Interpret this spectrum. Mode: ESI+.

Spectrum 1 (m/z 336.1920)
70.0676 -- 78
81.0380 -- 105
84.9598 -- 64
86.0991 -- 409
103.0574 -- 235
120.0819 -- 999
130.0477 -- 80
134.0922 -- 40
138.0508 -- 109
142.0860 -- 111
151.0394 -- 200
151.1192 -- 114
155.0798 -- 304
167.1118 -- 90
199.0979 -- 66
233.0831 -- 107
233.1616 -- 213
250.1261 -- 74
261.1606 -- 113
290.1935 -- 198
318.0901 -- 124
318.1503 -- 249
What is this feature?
C17H26N3O4+; most likely C17H25N3O4 as [M+H]+. No structure assigned. Observed at 12.8 min.

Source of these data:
Source given for the study: vinegar
Acquired on: Agilent 5977B,  TripleTOF5600
Material: commercial vinegar
Study: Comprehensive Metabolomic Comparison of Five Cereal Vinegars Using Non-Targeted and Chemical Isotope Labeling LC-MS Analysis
